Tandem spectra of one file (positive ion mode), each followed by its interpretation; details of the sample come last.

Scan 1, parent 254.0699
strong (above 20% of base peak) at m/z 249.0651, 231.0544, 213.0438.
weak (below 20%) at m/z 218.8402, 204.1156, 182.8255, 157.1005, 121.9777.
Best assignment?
Reads as metal adduct ion. (p = 0.73). RT 2.7 min.

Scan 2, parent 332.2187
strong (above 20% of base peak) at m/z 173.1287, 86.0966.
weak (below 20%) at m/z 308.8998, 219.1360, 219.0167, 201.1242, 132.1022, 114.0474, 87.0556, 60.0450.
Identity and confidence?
Tentatively Ser-Ile-Leu, CCC(C)C(NC(=O)C(N)CO)C(=O)NC(CC(C)C)C(=O)O or a related isomer (C15H29N3O5, [M+H]+). Class: Carboxylic acids and derivatives. (p = 0.51). RT 2.7 min.
Peaks:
- 60.0450 = C2H6NO+
- 86.0966 = C5H12N+
- 87.0556 = C3H7N2O+
- 132.1022 = C6H14NO2+
- 173.1287 = C8H17N2O2+
- 201.1242 = C9H17N2O3+
Chance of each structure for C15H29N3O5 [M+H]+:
- Ser-Ile-Ile, CCC(C)C(NC(=O)C(NC(=O)C(N)CO)C(C)CC)C(=O)O 0.16
- Ser-Ile-Leu, CCC(C)C(NC(=O)C(N)CO)C(=O)NC(CC(C)C)C(=O)O 0.10
- Ser-Leu-Leu, CC(C)CC(NC(=O)C(CC(C)C)NC(=O)C(N)CO)C(=O)O 0.04
- Ser-Leu-Ile, CCC(C)C(NC(=O)C(CC(C)C)NC(=O)C(N)CO)C(=O)O 0.04
- other 0.66

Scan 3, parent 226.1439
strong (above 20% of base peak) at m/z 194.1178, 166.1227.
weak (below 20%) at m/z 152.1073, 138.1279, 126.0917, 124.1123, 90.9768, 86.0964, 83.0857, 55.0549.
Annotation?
Ion C12H20NO3+, likely [M+H]+ of C12H19NO3; structure open. (p = 0.88). RT 2.7 min.
Peaks:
- 55.0549 = C4H7+
- 83.0857 = C6H11+
- 86.0964 = C5H12N+
- 124.1123 = C8H14N+
- 126.0917 = C7H12NO+
- 138.1279 = C9H16N+ (C3H4O3 lost)
- 152.1073 = C9H14NO+ (C3H6O2 lost)
- 166.1227 = C10H16NO+ (C2H4O2 lost)
- 194.1178 = C11H16NO2+ (CH4O lost)

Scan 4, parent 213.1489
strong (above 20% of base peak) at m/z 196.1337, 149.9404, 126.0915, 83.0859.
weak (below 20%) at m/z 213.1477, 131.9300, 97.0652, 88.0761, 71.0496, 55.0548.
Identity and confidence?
Composition C12H21O3+; not identified further. This scan alone may not settle the call. Some main peaks are unassigned, so the spectrum may be mixed. RT 2.7 min.

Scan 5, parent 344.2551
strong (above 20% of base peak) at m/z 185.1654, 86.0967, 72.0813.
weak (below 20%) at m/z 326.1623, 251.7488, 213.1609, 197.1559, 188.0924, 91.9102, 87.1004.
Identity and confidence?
Tentatively Val-Leu-Ile, CCC(C)C(NC(=O)C(CC(C)C)NC(=O)C(N)C(C)C)C(=O)O or a related isomer (C17H33N3O4, [M+H]+). (p = 0.51). RT 2.8 min.
Peaks:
- 72.0813 = C4H10N+
- 86.0967 = C5H12N+
- 185.1654 = C10H21N2O+
- 188.0924 = C8H14NO4+
- 213.1609 = C11H21N2O2+
Chance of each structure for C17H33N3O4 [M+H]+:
- Val-Ile-Ile, CCC(C)C(NC(=O)C(NC(=O)C(N)C(C)C)C(C)CC)C(=O)O 0.06
- Val-Ile-Leu, CCC(C)C(NC(=O)C(N)C(C)C)C(=O)NC(CC(C)C)C(=O)O 0.04
- Val-Leu-Ile, CCC(C)C(NC(=O)C(CC(C)C)NC(=O)C(N)C(C)C)C(=O)O 0.03
- other 0.87

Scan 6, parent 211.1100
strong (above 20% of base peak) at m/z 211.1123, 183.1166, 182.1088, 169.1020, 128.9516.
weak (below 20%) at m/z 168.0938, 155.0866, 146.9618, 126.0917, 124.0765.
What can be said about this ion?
By mass alone: 169.1020 C13H13+, 126.0917 C7H12NO+, 124.0765 C7H10NO+. No formula scored well. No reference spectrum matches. RT 2.8 min.

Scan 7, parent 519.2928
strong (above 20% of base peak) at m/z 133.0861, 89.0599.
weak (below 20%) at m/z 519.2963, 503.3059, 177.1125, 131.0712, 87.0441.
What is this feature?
By mass alone: 133.0861 C6H13O3+, 89.0599 C4H9O2+, 87.0441 C4H7O2+. Possible markers: 133.0861 (polyethylene glycol unit), 89.0599 (polyethylene glycol unit). Tentative formulas, best first: C27H44NaO8+, score 0.56. Top candidate: [M+Na]+ of C27H44O8. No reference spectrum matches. RT 2.8 min.

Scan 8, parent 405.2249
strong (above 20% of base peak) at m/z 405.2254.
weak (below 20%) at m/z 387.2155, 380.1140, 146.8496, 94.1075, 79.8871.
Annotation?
Ion C21H34NaO6+, likely [M+Na]+ of C21H34O6; structure open. (p = 0.71). RT 2.8 min.
Peaks:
- 387.2155 = C21H32NaO5+ (H2O lost)
- 405.2254 = C21H34NaO6+ precursor
Chance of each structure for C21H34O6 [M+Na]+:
- Stemphyloxin I, CCC(CO)C1C(C)(O)C(=O)C2CC(C)(O)CC(C)C2C1(C)C(=O)C=CO 0.35
- Bicycloalternarene B, CC(=CCCC(C)(O)C1CC2=C(CCC(O)C2=O)O1)CCC(O)C(C)(C)O 0.07
- Bicycloalternarene A, CC(C)=CCCC(C)(O)C(O)CCC(C)(O)C1CC2=C(CCC(O)C2=O)O1 0.06
- other 0.52

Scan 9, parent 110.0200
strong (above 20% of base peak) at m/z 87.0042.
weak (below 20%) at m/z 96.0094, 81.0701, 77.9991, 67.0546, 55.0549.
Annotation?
Reads as magnesium adduct ion (MgC2H4N3O+). This scan alone may not settle the call. (p = 0.90). RT 2.8 min.

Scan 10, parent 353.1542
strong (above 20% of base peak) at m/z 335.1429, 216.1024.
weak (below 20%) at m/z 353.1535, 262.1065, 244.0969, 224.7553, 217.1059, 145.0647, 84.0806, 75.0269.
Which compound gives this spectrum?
Losses from the precursor: H2O to 335.1429. By mass alone: 84.0806 C5H10N+. Tentative formulas, best first: C17H25N2O4S+, score 0.13. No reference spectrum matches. RT 2.8 min.

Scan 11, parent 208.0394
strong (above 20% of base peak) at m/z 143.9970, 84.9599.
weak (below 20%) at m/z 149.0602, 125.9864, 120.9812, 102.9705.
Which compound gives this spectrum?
Reads as calcium adduct ion (CaC7H10N3O2+). (p = 0.80). RT 2.9 min.

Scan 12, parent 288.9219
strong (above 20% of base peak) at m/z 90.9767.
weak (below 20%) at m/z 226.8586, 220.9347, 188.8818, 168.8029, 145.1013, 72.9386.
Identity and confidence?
Reads as inorganic or metal-containing ion. (p = 0.65). RT 2.9 min.

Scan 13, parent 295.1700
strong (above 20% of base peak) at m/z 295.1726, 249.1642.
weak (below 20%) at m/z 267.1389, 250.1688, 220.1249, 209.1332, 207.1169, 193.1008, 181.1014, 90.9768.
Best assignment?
Losses from the precursor: C2H4 to 267.1389, CH2O2 to 249.1642. Tentative formulas, best first: C20H23O2+, score 0.82. Under C20H23O2+: fragments: 267.1389 C18H19O2+, 249.1642 C19H21+, 209.1332 C16H17+, 207.1169 C16H15+, 193.1008 C15H13+, 181.1014 C14H13+. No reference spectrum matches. RT 2.9 min.

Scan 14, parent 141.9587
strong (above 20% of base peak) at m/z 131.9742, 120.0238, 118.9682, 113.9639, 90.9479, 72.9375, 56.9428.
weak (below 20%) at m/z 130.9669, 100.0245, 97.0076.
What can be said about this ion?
Reads as inorganic or metal-containing ion. (p = 0.80). RT 3.0 min.

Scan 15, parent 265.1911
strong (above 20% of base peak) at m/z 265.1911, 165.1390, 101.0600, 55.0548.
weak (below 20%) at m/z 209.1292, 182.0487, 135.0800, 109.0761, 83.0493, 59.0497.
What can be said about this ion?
Best ion formula, uncertain: C15H25N2O2+. (p = 0.63). RT 3.0 min.
Peaks:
- 55.0548 = C4H7+
- 59.0497 = C3H7O+
- 83.0493 = C5H7O+
- 101.0600 = C5H9O2+
- 109.0761 = C6H9N2+
- 135.0800 = C9H11O+
- 165.1390 = C10H17N2+
- 209.1292 = C11H17N2O2+ (C4H8 lost)
- 265.1911 = C15H25N2O2+ precursor

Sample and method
Organism: Rattus norvegicus
Acquired on: Q Exactive
Preparation in this study: Fecal extracts analysed by reversed-phase C18 LC-MS/MS on a Q Exactive in positive mode.
Run details: treatment: control diet; material: feces; setting: normal light-dark cycle
Dataset: ONR Primary - Rat - fecal
Tags: ONR, Stool, metabolomics, sleep, GNPS
